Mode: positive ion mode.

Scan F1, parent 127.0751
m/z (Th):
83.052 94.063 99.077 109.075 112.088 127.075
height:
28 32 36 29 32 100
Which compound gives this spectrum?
Composition C7H11O2+; not identified further. This scan alone may not settle the call. tR 3.6 min.

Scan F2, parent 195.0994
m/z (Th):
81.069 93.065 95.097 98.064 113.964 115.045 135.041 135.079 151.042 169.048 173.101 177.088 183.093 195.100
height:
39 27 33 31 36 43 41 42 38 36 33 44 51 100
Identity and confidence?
Best ion formula, uncertain: C9H16NaO3+. This scan alone may not settle the call. tR 3.6 min.

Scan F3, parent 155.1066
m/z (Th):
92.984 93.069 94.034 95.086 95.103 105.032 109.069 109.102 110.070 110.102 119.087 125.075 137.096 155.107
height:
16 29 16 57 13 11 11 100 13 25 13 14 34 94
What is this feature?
Ion C9H15O2+, likely [M+H]+ of C9H14O2; structure open. This scan alone may not settle the call. tR 3.6 min.
Assigned peaks: 93.069 C7H9+ (C2H6O2 lost) | 95.086 C7H11+ (C2H4O2 lost) | 109.102 C8H13+ (CH2O2 lost) | 137.096 C9H13O+ (H2O lost) | 155.107 C9H15O2+ precursor

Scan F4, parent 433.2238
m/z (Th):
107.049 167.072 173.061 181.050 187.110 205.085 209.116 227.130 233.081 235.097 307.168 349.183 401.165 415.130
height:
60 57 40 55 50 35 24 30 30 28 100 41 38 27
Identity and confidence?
Composition C24H33O7+; not identified further. This scan alone may not settle the call. tR 3.7 min.

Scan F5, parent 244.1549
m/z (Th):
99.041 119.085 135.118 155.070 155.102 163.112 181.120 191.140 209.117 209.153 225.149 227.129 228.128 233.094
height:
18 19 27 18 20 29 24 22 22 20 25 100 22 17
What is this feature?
Composition C12H22NO4+; not identified further. Some main peaks are unassigned, so the spectrum may be mixed. tR 3.7 min.

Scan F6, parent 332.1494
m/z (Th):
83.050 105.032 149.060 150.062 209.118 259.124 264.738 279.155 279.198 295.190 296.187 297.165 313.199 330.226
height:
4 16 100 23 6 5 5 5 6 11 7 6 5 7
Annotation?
Best ion formula, uncertain: C18H22NO5+. tR 3.8 min.
Assigned peaks: 83.050 C5H7O+ | 149.060 C9H9O2+ | 209.118 C12H17O3+

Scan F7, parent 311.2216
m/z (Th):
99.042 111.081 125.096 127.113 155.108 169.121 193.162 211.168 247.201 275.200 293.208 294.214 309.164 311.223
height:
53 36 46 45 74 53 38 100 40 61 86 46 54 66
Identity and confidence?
Ion C18H31O4+, likely [M+H]+ of C18H30O4; structure open. Some main peaks are unassigned, so the spectrum may be mixed. tR 3.8 min.

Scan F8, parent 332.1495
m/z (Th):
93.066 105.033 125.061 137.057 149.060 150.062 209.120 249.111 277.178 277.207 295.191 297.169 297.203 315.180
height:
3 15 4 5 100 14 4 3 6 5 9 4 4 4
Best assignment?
Best ion formula, uncertain: C18H22NO5+. tR 3.8 min.
Assigned peaks: 105.033 C7H5O+ | 149.060 C9H9O2+

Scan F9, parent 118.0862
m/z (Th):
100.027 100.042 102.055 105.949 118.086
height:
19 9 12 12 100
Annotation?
Best ion formula, uncertain: C5H12NO2+. tR 3.9 min.

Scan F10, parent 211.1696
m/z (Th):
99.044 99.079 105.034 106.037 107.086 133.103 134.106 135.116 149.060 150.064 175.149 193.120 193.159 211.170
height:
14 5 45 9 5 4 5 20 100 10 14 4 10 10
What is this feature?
Composition C13H23O2+; not identified further. This scan alone may not settle the call. Some main peaks are unassigned, so the spectrum may be mixed. tR 3.9 min.

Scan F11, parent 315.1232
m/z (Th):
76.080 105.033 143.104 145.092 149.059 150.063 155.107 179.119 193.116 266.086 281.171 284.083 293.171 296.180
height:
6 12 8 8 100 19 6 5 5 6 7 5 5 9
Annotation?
Ion C18H19O5+, likely [M+H]+ of C18H18O5; structure open. tR 4.0 min.
Chance of each structure for C18H18O5 [M+H]+: Diethylene glycol dibenzoate, O=C(OCCOCCOC(=O)c1ccccc1)c1ccccc1 0.21 | none of these 0.79
Assigned peaks: 105.033 C7H5O+ | 149.059 C9H9O2+

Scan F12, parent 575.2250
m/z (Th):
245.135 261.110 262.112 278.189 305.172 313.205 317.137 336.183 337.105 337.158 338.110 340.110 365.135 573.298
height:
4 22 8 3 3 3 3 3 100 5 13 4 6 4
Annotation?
Best ion formula, uncertain: C31H36NaO9+. tR 4.1 min.
Assigned peaks: 245.135 C10H22NaO5+ | 261.110 C13H18NaO4+ | 365.135 C20H22NaO5+

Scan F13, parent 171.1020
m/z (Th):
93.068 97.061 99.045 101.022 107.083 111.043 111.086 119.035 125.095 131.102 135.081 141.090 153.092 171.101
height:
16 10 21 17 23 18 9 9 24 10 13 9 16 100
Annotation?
Composition C9H15O3+; not identified further. This scan alone may not settle the call. tR 4.1 min.

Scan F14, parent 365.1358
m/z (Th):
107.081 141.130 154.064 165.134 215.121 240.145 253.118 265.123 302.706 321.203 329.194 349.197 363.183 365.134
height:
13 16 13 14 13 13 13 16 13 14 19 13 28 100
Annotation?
Composition C20H22NaO5+; not identified further. This ion alone may not settle the call. Some main peaks are unassigned, so the spectrum may be mixed. tR 4.6 min.

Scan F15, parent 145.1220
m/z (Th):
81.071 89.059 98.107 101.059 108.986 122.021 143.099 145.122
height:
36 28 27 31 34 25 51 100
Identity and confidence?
Best ion formula, uncertain: C8H17O2+. tR 4.7 min.

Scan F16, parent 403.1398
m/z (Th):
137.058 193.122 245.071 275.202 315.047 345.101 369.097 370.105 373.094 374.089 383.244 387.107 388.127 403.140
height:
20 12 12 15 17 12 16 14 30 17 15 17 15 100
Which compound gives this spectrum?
Ion C21H23O8+, likely [M+H]+ of C21H22O8; structure open. Some main peaks are unassigned, so the spectrum may be mixed. tR 4.7 min.

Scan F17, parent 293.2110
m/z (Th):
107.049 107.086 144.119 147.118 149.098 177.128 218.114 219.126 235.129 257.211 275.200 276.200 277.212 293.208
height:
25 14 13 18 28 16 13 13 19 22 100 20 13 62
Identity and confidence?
Losses from the precursor: H2O to 275.200. Ranked ion formulas (unconfirmed): C18H29O3+ (53% of fragment height). If C18H29O3+: assigned ions: 275.200 C18H27O2+, 177.128 C12H17O+, 107.086 C8H11+, 107.049 C7H7O+. tR 4.9 min.

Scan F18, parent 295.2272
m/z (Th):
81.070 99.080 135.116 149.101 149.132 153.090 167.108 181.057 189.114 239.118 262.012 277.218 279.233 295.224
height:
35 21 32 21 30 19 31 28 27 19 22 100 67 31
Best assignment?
Composition C18H31O3+; not identified further. tR 5.2 min.

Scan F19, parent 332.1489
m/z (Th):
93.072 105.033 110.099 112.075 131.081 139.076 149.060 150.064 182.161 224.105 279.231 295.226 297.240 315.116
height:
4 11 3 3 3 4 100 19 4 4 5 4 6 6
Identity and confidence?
Best ion formula, uncertain: C18H22NO5+. tR 5.2 min.
Assigned peaks: 105.033 C7H5O+ | 149.060 C9H9O2+

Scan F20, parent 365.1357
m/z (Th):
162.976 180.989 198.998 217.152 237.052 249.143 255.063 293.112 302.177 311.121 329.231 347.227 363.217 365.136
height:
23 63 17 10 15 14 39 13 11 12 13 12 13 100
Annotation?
Best ion formula, uncertain: C20H22NaO5+. This scan alone may not settle the call. tR 5.2 min.

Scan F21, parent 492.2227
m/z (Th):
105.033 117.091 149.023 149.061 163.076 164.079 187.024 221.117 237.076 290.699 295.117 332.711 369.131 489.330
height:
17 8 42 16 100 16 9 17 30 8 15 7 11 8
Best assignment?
Best ion formula, uncertain: C25H34NO9+. This scan alone may not settle the call. tR 5.2 min.
Assigned peaks: 105.033 C7H5O+ | 117.091 C6H13O2+ | 149.023 C8H5O3+ | 149.061 C9H9O2+ | 163.076 C10H11O2+ | 187.024 C7H7O6+ | 221.117 C13H17O3+ | 237.076 C12H13O5+ | 295.117 C15H19O6+

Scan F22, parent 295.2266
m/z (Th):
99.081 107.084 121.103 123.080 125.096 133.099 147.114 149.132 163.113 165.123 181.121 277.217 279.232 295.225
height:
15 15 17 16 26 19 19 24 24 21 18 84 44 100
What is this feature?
Composition C18H31O3+; not identified further. tR 5.3 min.

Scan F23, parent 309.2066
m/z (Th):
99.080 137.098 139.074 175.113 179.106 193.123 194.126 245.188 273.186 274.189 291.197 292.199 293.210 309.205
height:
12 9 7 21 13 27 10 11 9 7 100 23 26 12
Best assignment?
Composition C18H29O4+; not identified further. This scan alone may not settle the call. tR 5.4 min.

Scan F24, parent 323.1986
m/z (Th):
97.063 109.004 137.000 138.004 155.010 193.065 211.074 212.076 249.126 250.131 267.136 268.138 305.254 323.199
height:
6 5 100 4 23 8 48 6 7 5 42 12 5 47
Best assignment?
Tentatively butyl 3-dibutoxyphosphorylpropanoate, CCCCOC(=O)CCP(=O)(OCCCC)OCCCC (C15H31O5P, [M+H]+). Likely class: Organic phosphonic acids and derivatives. This scan alone may not settle the call. tR 5.9 min.
Chance of each structure for C15H31O5P [M+H]+: butyl 3-dibutoxyphosphorylpropanoate, CCCCOC(=O)CCP(=O)(OCCCC)OCCCC 0.68 | none of these 0.32
Assigned peaks: 109.004 C2H6O3P+ | 137.000 C3H6O4P+ | 155.010 C3H8O5P+ | 249.126 C11H22O4P+ (C4H10O lost) | 267.136 C11H24O5P+ (C4H8 lost) | 323.199 C15H32O5P+ precursor

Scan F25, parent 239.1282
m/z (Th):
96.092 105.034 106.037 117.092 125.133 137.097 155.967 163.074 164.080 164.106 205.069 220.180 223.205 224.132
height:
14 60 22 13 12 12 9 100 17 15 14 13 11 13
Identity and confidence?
Ion C13H19O4+, likely [M+H]+ of C13H18O4; structure open. Likely class: Benzene and substituted derivatives. This scan alone may not settle the call. tR 5.9 min.
Chance of each structure for C13H18O4 [M+H]+: 1-(2-hydroxypropoxy)propan-2-yl benzoate, CC(O)COCC(C)OC(=O)c1ccccc1 0.17 | 1-(1-hydroxypropan-2-yloxy)propan-2-yl benzoate, CC(CO)OCC(C)OC(=O)c1ccccc1 0.08 | 2-(2-hydroxypropoxy)propyl benzoate, CC(O)COC(C)COC(=O)c1ccccc1 0.08 | 3-(3-hydroxypropoxy)propyl benzoate, O=C(OCCCOCCCO)c1ccccc1 0.05 | 2-(1-hydroxypropan-2-yloxy)propyl benzoate, CC(CO)OC(C)COC(=O)c1ccccc1 0.04 | none of these 0.58
Assigned peaks: 105.034 C7H5O+ | 117.092 C6H13O2+ | 125.133 C9H17+ | 163.074 C10H11O2+ (C3H8O2 lost)

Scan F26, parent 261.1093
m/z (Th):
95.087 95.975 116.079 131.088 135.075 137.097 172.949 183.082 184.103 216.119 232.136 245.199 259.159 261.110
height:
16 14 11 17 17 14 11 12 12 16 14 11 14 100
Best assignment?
Best ion formula, uncertain: C13H18NaO4+. This ion alone may not settle the call. tR 6.0 min.

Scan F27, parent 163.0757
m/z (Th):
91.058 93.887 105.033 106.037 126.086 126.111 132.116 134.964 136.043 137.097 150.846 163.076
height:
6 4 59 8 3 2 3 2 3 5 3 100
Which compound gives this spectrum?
Ion C10H11O2+, likely [M+H]+ of C10H10O2; structure open. tR 6.0 min.
Chance of each structure for C10H10O2 [M+H]+: Benzoylacetone, CC(=O)CC(=O)c1ccccc1 0.29 | 3-methyl-2,4-benzodioxepine, CC1OC=c2ccccc2=CO1 0.16 | 6-(furan-2-yl)hex-5-yn-2-one, CC(=O)CCC#Cc1ccco1 0.14 | Allyl benzoate, C=CCOC(=O)c1ccccc1 0.12 | none of these 0.29
Assigned peaks: 105.033 C7H5O+ (C3H6O lost) | 163.076 C10H11O2+ precursor

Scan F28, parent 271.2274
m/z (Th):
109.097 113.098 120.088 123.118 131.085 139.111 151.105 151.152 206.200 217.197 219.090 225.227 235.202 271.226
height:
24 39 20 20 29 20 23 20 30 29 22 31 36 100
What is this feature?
Best ion formula, uncertain: C16H31O3+. Some main peaks are unassigned, so the spectrum may be mixed. tR 6.1 min.

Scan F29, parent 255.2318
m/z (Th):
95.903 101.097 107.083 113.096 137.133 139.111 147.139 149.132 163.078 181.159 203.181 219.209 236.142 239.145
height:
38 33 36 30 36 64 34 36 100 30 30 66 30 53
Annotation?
Best ion formula, uncertain: C16H31O2+. Some main peaks are unassigned, so the spectrum may be mixed. tR 6.3 min.

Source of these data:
Sample origin: Homo sapiens
Instrument: maXis
Preparation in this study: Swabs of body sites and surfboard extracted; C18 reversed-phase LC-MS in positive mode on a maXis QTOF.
Run details: material: skin swab: Head; method: C18 reversed phase, positive mode, maXis
Project: Surferbiome Ireland
Tags: surfer, american gut
